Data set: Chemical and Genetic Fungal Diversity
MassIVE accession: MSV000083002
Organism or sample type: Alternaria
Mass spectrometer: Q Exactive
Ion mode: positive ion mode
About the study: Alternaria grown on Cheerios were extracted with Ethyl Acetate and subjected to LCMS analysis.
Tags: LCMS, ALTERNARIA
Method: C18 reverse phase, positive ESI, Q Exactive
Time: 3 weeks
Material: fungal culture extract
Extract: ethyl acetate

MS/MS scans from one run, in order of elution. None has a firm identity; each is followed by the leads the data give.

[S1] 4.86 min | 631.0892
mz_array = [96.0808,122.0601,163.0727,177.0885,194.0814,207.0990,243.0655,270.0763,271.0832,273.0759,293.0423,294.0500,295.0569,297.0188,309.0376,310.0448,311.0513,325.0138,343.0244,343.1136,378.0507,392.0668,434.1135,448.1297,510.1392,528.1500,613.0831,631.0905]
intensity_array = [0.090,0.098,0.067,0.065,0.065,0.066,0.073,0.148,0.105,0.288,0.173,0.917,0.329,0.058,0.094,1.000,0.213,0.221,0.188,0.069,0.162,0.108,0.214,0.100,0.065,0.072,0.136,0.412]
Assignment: Assigned ions: 311.0513 C19H12NaOS+, 163.0727 C8H12NaO2+. Likely formula C30H24O12S ([M+Na]+, ion C30H24NaO12S+).

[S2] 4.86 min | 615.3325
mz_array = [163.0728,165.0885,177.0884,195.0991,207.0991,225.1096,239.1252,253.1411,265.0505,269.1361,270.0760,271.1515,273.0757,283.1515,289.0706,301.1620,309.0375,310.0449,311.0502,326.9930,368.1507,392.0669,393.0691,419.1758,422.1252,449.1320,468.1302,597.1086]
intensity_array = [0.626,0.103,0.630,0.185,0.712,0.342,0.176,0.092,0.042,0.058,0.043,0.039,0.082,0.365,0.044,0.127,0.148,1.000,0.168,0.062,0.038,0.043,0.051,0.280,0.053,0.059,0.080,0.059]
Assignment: Unknown.

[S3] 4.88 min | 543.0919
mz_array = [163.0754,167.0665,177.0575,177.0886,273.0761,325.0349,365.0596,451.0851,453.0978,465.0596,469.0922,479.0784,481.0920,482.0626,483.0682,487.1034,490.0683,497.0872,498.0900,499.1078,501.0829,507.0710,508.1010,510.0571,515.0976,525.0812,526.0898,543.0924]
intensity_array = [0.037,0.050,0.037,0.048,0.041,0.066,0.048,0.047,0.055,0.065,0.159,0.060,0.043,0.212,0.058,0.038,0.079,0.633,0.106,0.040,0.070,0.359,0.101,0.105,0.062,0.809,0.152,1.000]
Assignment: Precursor loses H2O to 525.0812, 2 H2O to 507.0710, CH2O2 to 497.0872, C2H2O3 to 469.0922. Assigned ions: 525.0812 C29H17O10+, 507.0710 C29H15O9+, 497.0872 C28H17O9+, 469.0922 C27H17O8+. Likely formula C29H18O11 ([M+H]+, ion C29H19O11+).

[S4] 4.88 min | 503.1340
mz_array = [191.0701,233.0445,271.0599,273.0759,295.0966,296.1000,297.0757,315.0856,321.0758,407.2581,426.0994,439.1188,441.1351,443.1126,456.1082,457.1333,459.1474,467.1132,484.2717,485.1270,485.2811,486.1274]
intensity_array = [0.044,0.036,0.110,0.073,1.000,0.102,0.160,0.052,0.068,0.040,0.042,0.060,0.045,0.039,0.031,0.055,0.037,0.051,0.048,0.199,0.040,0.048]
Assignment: Assigned ions: 297.0757 C17H13O5+, 295.0966 C18H15O4+, 271.0599 C15H11O5+. Likely formula C28H22O9 ([M+H]+, ion C28H23O9+).

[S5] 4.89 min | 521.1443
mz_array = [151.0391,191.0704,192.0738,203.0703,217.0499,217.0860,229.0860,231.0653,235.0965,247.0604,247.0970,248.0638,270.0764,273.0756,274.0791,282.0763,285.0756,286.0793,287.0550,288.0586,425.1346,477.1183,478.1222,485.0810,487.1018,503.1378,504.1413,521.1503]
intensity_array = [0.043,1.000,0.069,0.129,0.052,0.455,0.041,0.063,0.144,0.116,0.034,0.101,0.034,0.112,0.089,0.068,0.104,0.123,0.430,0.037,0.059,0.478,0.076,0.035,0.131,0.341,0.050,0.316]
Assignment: Main product ions: 487.1018 C27H19O9+, 477.1183 C26H21O9+, 287.0550 C15H11O6+, 235.0965 C13H15O4+, 217.0860 C13H13O3+, 191.0704 C11H11O3+. Likely formula C28H24O10 ([M+H]+, ion C28H25O10+).

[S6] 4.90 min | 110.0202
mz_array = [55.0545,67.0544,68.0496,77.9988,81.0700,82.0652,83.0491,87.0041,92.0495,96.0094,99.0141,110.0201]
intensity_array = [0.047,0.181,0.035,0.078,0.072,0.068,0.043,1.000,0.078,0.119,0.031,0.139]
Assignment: Unassigned.

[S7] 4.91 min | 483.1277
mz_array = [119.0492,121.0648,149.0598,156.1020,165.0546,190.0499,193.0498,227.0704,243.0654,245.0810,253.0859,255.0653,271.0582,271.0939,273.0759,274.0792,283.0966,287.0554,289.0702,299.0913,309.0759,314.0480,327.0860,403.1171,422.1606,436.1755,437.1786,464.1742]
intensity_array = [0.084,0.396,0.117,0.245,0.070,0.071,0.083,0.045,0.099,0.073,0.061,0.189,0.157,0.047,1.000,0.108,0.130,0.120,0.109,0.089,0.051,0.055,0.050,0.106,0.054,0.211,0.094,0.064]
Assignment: Low-mass fragments fit 156.1020 C8H14NO2+, 121.0648 C8H9O+.

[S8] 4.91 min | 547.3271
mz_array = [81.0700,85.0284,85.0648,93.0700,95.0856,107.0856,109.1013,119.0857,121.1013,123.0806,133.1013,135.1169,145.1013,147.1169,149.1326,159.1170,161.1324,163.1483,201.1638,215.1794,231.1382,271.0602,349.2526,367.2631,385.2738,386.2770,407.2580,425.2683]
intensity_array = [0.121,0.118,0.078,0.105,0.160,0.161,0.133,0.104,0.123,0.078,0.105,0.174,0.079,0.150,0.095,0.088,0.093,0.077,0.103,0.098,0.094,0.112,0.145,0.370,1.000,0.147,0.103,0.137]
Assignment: Precursor loses C6H10O5 to 385.2738, C6H12O6 to 367.2631. Fragment formulas: 385.2738 C25H37O3+, 367.2631 C25H35O2+, 147.1169 C11H15+, 135.1169 C10H15+, 107.0856 C8H11+, 95.0856 C7H11+. Likely formula C31H46O8 ([M+H]+, ion C31H47O8+).
